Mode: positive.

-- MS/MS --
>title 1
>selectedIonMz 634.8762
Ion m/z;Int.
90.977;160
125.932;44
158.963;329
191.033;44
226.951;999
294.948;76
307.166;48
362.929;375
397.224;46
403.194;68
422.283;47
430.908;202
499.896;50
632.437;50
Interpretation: Reads as inorganic or metal-containing ion. Retention 876 s.

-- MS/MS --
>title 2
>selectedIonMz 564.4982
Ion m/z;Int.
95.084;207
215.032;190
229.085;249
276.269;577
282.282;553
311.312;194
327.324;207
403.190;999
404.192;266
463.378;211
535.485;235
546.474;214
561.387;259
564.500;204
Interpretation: Assigned ions: 463.378 C29H51O4+, 327.324 C21H43O2+, 276.269 C19H34N+. Tentative composition C35H66NO4+. Retention 727 s.

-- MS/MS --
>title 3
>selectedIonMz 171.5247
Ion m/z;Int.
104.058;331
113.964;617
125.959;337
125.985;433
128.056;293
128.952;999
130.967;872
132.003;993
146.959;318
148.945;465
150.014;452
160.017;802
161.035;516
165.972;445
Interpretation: Reads as inorganic or metal-containing ion. Retention 894 s.

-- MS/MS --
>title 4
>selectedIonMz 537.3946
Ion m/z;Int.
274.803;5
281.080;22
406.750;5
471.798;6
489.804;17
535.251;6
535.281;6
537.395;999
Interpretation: Tentative composition C35H53O4+. Retention 831 s.

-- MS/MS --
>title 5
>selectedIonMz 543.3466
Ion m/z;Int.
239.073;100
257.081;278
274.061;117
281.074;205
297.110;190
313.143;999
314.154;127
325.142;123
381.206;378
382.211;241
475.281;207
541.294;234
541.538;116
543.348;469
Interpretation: Ranked ion formulas (unconfirmed): C28H51N2O6S+, score 0.11. Retention 744 s.

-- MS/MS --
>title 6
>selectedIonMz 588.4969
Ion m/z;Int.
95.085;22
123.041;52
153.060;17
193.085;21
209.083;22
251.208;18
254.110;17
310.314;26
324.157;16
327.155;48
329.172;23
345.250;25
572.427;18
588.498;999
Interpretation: Composition C35H67NNaO4+; not identified further. Another ion of the same compound would help confirm this. Retention 764 s.

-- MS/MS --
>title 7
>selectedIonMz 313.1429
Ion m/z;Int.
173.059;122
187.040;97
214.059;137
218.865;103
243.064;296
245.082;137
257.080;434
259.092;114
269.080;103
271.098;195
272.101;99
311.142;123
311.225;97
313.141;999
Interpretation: Mass differences fit C4H8 to 257.080. Retention 730 s.

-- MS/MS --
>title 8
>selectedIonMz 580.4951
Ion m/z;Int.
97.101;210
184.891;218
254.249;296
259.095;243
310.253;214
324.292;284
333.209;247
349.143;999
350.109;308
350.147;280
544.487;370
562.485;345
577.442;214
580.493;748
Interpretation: Tentative composition C35H66NO5+. A better scan would help confirm this. Retention 787 s.

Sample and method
Organism or sample type: Citrus sinensis
Acquired on: maXis 4G
Preparation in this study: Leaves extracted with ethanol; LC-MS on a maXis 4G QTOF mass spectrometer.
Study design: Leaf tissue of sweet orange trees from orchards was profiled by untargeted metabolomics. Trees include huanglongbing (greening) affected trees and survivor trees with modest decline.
Material: leaf
Method: maXis 4G LC-MS
Extract: ethanol
Study: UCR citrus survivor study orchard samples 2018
